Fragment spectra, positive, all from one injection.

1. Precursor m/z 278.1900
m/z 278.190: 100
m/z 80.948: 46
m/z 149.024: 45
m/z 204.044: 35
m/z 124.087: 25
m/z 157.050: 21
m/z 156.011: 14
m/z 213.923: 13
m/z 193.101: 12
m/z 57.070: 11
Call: Ion formula C20H24N+; adduct and structure open. This scan alone may not settle the call. Much of the strong signal is not assigned to this ion. Observed at 2.8 min.

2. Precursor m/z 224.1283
m/z 224.128: 100 "precursor"
m/z 165.055: 42 "C9H9O3+ (C3H9N lost)"
m/z 93.070: 30 "C7H9+ (C5H9NO3 lost)"
m/z 73.029: 29 "C3H5O2+ (C9H13NO lost)"
m/z 113.964: 26
m/z 159.969: 23
m/z 141.959: 18
m/z 121.065: 18 "C8H9O+ (C4H9NO2 lost)"
m/z 58.066: 13 "C3H8N+ (C9H10O3 lost)"
m/z 89.060: 13
Call: Ion formula probably C12H18NO3+. Confidence 0.85. Observed at 2.8 min.

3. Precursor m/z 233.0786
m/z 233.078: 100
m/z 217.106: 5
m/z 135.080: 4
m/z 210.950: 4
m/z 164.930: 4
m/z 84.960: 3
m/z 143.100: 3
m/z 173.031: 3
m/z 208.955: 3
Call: Ion formula probably C11H14NaO4+. This scan alone may not settle the call. Observed at 2.8 min.

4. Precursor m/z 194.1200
m/z 194.118: 100 "precursor"
m/z 89.060: 77
m/z 135.044: 48 "C8H7O2+ (C3H9N lost)"
m/z 133.086: 17
m/z 58.066: 16 "C3H8N+ (C8H8O2 lost)"
m/z 87.044: 7 "C4H7O2+ (C7H9N lost)"
m/z 178.078: 6
m/z 138.066: 5
m/z 115.054: 5 "C9H7+ (C2H9NO2 lost)"
m/z 136.048: 5
Call: C11H16NO2+; most likely C11H15NO2 as [M+H]+. No structure assigned. Confidence 0.87. Observed at 2.9 min.

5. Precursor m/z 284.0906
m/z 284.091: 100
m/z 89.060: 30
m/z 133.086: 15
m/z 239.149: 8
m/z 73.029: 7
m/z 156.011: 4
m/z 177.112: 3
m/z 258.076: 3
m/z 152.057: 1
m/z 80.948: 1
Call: Small ions: 89.060 C4H9O2+, 73.029 C3H5O2+. Commonly read as 89.060 (polyethylene glycol unit), though other structures fit. Formula candidates: C16H14NO4+, score 0.20. Observed at 3.0 min.

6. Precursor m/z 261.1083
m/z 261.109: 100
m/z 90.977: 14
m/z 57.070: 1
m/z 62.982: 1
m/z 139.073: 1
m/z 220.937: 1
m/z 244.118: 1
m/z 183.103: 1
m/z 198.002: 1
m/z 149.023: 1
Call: Reads as inorganic or metal-containing ion. Confidence 0.80. Observed at 3.0 min.

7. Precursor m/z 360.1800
m/z 163.075: 100 "C10H11O2+ (C10H15NO3 lost)"
m/z 105.033: 38 "C7H5O+"
m/z 164.079: 13
Call: [M+NH4]+ of C20H22O5; best candidate, uncertain: Di(propylene glycol) dibenzoate, CC(COCC(C)OC(=O)c1ccccc1)OC(=O)c1ccccc1. Class: Benzene and substituted derivatives. Confidence 0.63. Observed at 3.0 min.
Ranked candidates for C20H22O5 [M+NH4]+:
  Di(propylene glycol) dibenzoate, CC(COCC(C)OC(=O)c1ccccc1)OC(=O)c1ccccc1: 63%
  2-(2-benzoyloxypropoxy)propyl benzoate, CC(COC(=O)c1ccccc1)OCC(C)OC(=O)c1ccccc1: 14%
  2-(1-benzoyloxypropan-2-yloxy)propyl benzoate, CC(COC(=O)c1ccccc1)OC(C)COC(=O)c1ccccc1: 6%
  3-(3-benzoyloxypropoxy)propyl benzoate, O=C(OCCCOCCCOC(=O)c1ccccc1)c1ccccc1: 4%
  none of these: 13%

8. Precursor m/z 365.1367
m/z 365.136: 100 "precursor"
m/z 101.060: 15 "C5H9O2+"
m/z 90.977: 4
m/z 231.211: 4
m/z 84.033: 4
m/z 57.071: 4 "C4H9+"
m/z 82.945: 4
m/z 144.016: 3
Call: Ion formula probably C20H22NaO5+. This scan alone may not settle the call. Confidence 0.78. Observed at 3.0 min.

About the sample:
Sample origin: Homo sapiens
Mass spectrometer: Q Exactive
Method: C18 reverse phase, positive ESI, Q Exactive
Extract: ethanol-water (9:1)
Run type: standard
